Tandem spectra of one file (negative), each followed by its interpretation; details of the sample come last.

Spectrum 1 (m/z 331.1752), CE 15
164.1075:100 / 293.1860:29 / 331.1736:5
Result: Ion formula probably C16H27O7-. This scan alone may not settle the call. Much of the strong signal is not assigned to this ion. It comes off at 6.9 min.

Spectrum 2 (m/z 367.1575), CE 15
367.1568:100 "C19H27O5S- (precursor)" / 96.9599:23 "HO4S-" / 98.9563:1
Result: Tentatively dehydroepiandrosterone sulfate, CC12CCC3C(CC=C4CC(OS(=O)(=O)O)CCC43C)C1CCC2=O (C19H28O5S, [M-H]-). Likely class: Steroids and steroid derivatives. It comes off at 7.0 min.
Structure candidates for C19H28O5S [M-H]-, most likely first: 66% dehydroepiandrosterone sulfate, CC12CCC3C(CC=C4CC(OS(=O)(=O)O)CCC43C)C1CCC2=O; 6% CC1CC2C(CC=C3CC(OS(=O)(=O)O)CCC32C)C2CCC(=O)C12; 28% something else

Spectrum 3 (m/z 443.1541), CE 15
223.1339:100 "C13H19O3-" / 267.1239:45 "C14H19O5- (C6H8O6 lost)" / 179.1437:32 "C12H19O-" / 224.1376:18 / 180.1480:5 / 268.1267:4 / 113.0250:4
Result: Ion formula probably C20H27O11-. It comes off at 7.1 min.
Structure candidates for C20H28O11 [M-H]-, most likely first: 38% CC12CCC(C(=O)OC3OC(C(=O)O)C(O)C(O)C3O)C(CCC(=O)O)C1CCC2=O; 62% something else

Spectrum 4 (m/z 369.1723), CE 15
369.1731:100 "C19H29O5S- (precursor)" / 96.9599:11 "HO4S- hydrogen sulfate" / 113.0242:1 "C5H5O3-" / 98.9560:1
Result: [M-H]- of C19H30O5S, probably epiandrosterone sulfate, CC12CCC3C(CCC4CC(OS(=O)(=O)O)CCC43C)C1CCC2=O. Likely class: Steroids and steroid derivatives. This scan alone may not settle the call. It comes off at 7.1 min.
Structure candidates for C19H30O5S [M-H]-, most likely first: 73% epiandrosterone sulfate, CC12CCC3C(CCC4CC(OS(=O)(=O)O)CCC43C)C1CCC2=O; 4% 4-androsten-3beta,17beta-diol 17-sulfate, CC12CCC(O)C=C1CCC1C2CCC2(C)C(OS(=O)(=O)O)CCC12; 23% something else

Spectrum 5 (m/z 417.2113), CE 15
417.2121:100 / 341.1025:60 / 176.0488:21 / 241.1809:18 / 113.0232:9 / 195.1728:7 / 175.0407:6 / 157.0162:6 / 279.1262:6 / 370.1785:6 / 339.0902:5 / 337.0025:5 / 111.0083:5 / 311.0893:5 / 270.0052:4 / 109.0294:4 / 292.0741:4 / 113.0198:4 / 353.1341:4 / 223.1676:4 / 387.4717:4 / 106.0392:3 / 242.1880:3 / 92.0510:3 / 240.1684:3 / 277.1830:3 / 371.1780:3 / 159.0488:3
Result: Ion formula probably C20H33O9-. This scan alone may not settle the call. It comes off at 7.1 min.

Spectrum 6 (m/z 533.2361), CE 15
465.2491:100 / 466.2477:21 / 533.2324:19 "C26H38NaO10- (precursor)" / 369.1728:18 / 489.2105:9 / 467.2608:8 / 370.1711:7 / 311.1156:5 "C15H19O7-" / 449.0641:5 / 359.2263:5 / 447.2385:4 / 113.0235:3 / 425.1988:3 / 281.1539:3
Result: Tentatively Androsterone glucuronide, CC12CCC3C(CCC4CC(OC5OC(C(=O)O)C(O)C(O)C5O)CCC43C)C1CCC2=O or a related isomer (C25H38O8, [M-H+HCOONa]-). This ion alone may not settle the call. It comes off at 7.2 min.

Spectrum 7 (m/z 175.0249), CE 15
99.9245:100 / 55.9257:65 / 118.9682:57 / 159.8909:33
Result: Ion formula probably C6H7O6-. Possibly formed in the source. Much of the strong signal is not assigned to this ion. It comes off at 7.2 min.

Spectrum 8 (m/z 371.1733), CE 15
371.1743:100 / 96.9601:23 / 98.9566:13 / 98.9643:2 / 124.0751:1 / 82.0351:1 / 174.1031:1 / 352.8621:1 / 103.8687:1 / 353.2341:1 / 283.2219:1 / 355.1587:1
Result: Ranked ion formulas (unconfirmed): C15H33O6P2-, score 0.22. It comes off at 7.2 min.

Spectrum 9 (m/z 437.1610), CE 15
369.1741:100 / 370.1770:26 / 371.1706:7 / 96.9607:6 "HO4S-" / 113.0246:5 "C5H5O3-" / 371.1840:4 "C20H28NaO5- (H2O2S lost)" / 193.0365:4 / 150.1390:3
Result: Ion formula probably C20H30NaO7S-. This ion alone may not settle the call. It comes off at 7.2 min.

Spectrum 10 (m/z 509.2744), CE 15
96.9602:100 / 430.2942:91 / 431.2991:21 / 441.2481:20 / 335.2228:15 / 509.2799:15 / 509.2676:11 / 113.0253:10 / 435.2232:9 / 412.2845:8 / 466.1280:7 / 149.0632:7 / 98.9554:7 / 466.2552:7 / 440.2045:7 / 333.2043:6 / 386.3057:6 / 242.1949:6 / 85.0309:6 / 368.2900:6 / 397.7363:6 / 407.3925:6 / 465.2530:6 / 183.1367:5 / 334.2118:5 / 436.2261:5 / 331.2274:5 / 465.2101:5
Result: Ion formula probably C27H41O9-. This scan alone may not settle the call. Much of the strong signal is not assigned to this ion. It comes off at 7.2 min.

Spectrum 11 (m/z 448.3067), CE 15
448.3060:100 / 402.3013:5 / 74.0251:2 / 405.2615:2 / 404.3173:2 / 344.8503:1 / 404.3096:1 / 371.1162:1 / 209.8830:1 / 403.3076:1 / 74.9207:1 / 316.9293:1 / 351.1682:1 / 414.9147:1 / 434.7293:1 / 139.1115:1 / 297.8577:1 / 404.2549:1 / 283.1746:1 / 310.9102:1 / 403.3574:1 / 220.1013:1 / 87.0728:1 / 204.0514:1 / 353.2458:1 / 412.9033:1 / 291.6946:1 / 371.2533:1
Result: Ion formula probably C26H42NO5-. It comes off at 7.3 min.

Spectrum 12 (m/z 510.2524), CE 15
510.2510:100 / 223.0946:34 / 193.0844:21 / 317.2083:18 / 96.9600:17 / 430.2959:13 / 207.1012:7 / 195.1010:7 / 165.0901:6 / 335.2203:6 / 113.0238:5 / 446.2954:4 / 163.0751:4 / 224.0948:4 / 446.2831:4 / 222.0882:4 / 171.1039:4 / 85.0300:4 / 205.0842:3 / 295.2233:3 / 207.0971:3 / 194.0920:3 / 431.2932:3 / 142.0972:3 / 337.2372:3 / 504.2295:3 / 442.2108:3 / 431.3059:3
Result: Ion formula probably C26H40NO7S-. This scan alone may not settle the call. It comes off at 7.3 min.

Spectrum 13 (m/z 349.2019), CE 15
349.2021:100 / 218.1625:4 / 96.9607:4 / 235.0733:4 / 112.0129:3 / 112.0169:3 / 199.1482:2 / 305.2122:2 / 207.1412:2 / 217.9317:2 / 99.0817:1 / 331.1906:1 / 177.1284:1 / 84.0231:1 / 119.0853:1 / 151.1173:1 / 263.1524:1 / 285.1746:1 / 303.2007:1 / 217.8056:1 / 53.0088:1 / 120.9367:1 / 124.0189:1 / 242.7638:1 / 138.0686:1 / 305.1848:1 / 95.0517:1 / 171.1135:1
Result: Ion formula probably C20H29O5-. It comes off at 7.3 min.

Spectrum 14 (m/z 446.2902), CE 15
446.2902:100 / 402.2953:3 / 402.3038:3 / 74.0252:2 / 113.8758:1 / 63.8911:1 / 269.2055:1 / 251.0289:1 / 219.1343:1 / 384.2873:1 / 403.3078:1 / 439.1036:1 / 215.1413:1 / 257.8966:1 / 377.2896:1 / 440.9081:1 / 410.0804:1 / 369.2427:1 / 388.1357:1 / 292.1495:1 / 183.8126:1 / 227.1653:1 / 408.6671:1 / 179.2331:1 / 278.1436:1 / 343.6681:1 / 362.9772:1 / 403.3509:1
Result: Ion formula probably C26H40NO5-. It comes off at 7.3 min.

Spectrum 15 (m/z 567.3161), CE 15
567.3163:100 "C30H47O10- (precursor)" / 391.2838:6 "C24H39O4- (C6H8O6 lost)" / 505.3144:3 "C29H45O7- (CH2O3 lost)" / 392.2876:3 / 113.0249:2 "C5H5O3-" / 506.3179:2 / 433.2961:2 "C26H41O5- (C4H6O5 lost)" / 549.3071:2 "C30H45O9- (H2O lost)" / 85.0294:1 "C4H5O2-" / 499.2910:1 "C26H43O9- (C4H4O lost)" / 175.0253:1 "C6H7O6-" / 523.3255:1 "C29H47O8- (CO2 lost)" / 500.2915:1 / 449.2914:1 "C26H41O6- (C4H6O4 lost)" / 393.2894:1 / 345.2798:1 "C23H37O2-" / 519.0276:1
Result: Tentatively deoxycholic acid 3-glucuronide, CC(CCC(=O)O)C1CCC2C3CCC4CC(OC5OC(C(=O)O)C(O)C(O)C5O)CCC4(C)C3CC(O)C12C or a related isomer (C30H48O10, [M-H]-). It comes off at 7.4 min.
Structure candidates for C30H48O10 [M-H]-, most likely first: 49% deoxycholic acid 3-glucuronide, CC(CCC(=O)O)C1CCC2C3CCC4CC(OC5OC(C(=O)O)C(O)C(O)C5O)CCC4(C)C3CC(O)C12C; 6% hyodeoxycholate 6-O-(beta-glucuronate), CC(CCC(=O)O)C1CCC2C3CC(OC4OC(C(=O)O)C(O)C(O)C4O)C4CC(O)CCC4(C)C3CCC12C; 45% something else

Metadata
MS platform: Waters SYNAPT G2-S
